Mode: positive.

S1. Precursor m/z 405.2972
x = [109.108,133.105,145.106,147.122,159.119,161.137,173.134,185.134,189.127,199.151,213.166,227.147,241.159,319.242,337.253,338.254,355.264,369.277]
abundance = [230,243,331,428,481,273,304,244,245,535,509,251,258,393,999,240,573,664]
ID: Ion formula probably C25H41O4+. A better scan would help confirm this. Some main peaks are unassigned, so the spectrum may be mixed. Observed at 6.1 min.

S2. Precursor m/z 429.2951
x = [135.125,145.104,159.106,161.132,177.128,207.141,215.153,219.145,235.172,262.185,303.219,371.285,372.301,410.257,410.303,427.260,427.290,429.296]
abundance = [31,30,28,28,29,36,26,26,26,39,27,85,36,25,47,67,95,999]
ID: Ion formula probably C25H42NaO4+. A better scan would help confirm this. Observed at 6.4 min.

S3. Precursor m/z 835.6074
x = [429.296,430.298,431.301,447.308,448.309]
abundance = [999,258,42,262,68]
annotation = ["C25H42NaO4+","","","",""]
ID: Ion formula probably C50H84NaO8+. Likely class: Steroids and steroid derivatives. Confidence 0.69. Observed at 6.4 min.

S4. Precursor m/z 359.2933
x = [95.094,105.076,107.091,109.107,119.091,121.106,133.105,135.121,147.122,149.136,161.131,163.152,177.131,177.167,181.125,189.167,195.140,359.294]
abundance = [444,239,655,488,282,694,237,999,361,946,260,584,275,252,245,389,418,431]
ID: The ion is C24H39O2+. Some main peaks are unassigned, so the spectrum may be mixed. Observed at 6.4 min.

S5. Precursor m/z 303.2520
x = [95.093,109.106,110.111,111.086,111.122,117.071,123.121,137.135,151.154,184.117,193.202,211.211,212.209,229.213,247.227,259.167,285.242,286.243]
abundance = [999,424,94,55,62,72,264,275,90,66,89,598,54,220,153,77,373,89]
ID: The ion is C17H35O4+. Some main peaks are unassigned, so the spectrum may be mixed. Observed at 6.5 min.

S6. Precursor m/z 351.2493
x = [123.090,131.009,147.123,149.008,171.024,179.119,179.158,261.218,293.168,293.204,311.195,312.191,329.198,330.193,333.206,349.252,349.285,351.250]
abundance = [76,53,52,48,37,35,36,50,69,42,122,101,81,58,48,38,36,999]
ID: The ion is C19H36NaO4+. Another ion of the same compound would help confirm this. Observed at 6.6 min.

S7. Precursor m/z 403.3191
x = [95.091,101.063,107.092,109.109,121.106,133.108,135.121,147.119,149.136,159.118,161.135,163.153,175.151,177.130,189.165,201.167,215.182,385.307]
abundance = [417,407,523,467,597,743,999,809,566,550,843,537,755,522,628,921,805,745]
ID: The ion is C26H43O3+. A better scan would help confirm this. Some main peaks are unassigned, so the spectrum may be mixed. Observed at 6.7 min.

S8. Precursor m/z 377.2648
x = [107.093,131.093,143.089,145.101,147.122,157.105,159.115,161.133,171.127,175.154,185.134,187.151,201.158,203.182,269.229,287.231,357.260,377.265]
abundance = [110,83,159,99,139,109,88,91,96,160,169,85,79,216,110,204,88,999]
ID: The ion is C21H38NaO4+. Another ion of the same compound would help confirm this. Observed at 6.8 min.

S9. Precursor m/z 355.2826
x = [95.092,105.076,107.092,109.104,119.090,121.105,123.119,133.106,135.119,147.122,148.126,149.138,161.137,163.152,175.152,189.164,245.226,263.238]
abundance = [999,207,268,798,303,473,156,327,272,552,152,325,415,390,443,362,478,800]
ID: The ion is C21H39O4+. Some main peaks are unassigned, so the spectrum may be mixed. Observed at 6.8 min.

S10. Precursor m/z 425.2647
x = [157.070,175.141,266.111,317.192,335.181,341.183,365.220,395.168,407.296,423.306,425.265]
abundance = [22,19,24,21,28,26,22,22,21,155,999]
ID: Ion formula probably C20H42O7P+. A better scan would help confirm this. Observed at 6.9 min.

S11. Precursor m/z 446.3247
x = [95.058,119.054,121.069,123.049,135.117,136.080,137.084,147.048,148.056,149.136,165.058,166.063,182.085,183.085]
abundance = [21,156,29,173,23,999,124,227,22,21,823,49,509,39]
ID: The ion is C27H44NO4+. A better scan would help confirm this. Some main peaks are unassigned, so the spectrum may be mixed. Observed at 6.9 min.

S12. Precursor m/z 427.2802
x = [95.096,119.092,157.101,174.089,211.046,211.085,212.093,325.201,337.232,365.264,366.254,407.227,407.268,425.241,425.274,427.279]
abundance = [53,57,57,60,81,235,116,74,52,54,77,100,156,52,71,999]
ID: The ion is C25H40NaO4+. Another ion of the same compound would help confirm this. Observed at 7.0 min.

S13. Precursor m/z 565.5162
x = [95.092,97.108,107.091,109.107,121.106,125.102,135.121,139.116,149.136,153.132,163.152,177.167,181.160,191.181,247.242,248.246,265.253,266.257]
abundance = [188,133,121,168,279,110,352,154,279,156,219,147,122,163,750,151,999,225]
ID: The ion is C36H69O4+. A better scan would help confirm this. Some main peaks are unassigned, so the spectrum may be mixed. Observed at 7.6 min.

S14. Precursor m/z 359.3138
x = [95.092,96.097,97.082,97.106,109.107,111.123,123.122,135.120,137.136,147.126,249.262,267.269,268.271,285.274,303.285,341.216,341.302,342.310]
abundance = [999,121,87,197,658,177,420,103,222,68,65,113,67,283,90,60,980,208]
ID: Ion formula probably C21H43O4+. A better scan would help confirm this. Some main peaks are unassigned, so the spectrum may be mixed. Observed at 7.6 min.

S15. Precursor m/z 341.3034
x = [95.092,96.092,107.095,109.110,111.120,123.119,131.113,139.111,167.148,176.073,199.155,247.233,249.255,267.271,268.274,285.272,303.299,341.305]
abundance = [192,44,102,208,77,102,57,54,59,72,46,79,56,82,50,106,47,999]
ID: Ion formula probably C21H41O3+. A better scan would help confirm this. Observed at 7.6 min.

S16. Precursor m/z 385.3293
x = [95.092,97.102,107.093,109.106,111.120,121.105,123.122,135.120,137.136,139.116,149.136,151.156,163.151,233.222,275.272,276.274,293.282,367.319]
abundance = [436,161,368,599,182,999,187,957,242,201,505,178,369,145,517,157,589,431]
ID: The ion is C23H45O4+. A better scan would help confirm this. Some main peaks are unassigned, so the spectrum may be mixed. Observed at 7.8 min.

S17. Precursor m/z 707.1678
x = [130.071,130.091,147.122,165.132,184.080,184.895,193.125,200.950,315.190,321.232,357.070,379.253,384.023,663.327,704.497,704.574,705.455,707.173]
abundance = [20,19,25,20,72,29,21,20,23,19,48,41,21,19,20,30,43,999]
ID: Likely siloxane background ion. A better scan would help confirm this. Confidence 0.93. Observed at 8.5 min.

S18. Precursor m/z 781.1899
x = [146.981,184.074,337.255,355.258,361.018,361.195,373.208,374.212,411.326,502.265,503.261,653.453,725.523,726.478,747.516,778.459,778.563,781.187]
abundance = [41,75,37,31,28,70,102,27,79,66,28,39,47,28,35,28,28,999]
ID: Likely siloxane background ion. A better scan would help confirm this. Confidence 0.93. Observed at 8.9 min.

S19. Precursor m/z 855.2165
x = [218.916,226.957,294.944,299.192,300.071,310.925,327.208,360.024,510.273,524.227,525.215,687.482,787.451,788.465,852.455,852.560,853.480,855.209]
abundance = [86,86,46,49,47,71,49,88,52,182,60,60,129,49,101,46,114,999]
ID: Ion formula probably C42H40NaO18+. A better scan would help confirm this. Observed at 9.3 min.

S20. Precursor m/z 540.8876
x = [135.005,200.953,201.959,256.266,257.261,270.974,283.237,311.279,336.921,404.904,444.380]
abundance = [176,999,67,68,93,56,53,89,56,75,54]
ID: Likely inorganic or metal-containing ion. Confidence 0.80. Observed at 9.3 min.

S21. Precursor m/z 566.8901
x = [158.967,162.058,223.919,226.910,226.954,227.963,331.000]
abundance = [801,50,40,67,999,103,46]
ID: Reads as salt cluster ion (C8H8O16Na9+). Confidence 0.57. Observed at 9.6 min.

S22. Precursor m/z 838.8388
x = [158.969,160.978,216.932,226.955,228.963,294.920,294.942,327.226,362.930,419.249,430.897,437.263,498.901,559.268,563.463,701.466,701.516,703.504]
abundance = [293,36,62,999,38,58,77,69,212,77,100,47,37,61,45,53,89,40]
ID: Reads as salt cluster ion (C12H8O20F6Na11+). A better scan would help confirm this. Confidence 0.88. Observed at 9.7 min.

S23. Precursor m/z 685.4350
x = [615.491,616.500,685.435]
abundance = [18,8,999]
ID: Ion formula probably C42H63NaO4P+. Another ion of the same compound would help confirm this. Observed at 9.8 min.

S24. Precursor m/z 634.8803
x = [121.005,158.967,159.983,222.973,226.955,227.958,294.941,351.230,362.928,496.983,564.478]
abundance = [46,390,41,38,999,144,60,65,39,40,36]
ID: Likely inorganic or metal-containing ion. Confidence 0.80. Observed at 9.9 min.

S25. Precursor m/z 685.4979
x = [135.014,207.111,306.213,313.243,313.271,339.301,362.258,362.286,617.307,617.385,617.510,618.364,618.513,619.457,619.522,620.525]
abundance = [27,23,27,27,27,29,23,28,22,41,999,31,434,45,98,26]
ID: Likely inorganic or metal-containing ion. A better scan would help confirm this. Confidence 0.78. Observed at 10.3 min.

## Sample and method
Source given for the study: animalia
Acquired on: maXis
Preparation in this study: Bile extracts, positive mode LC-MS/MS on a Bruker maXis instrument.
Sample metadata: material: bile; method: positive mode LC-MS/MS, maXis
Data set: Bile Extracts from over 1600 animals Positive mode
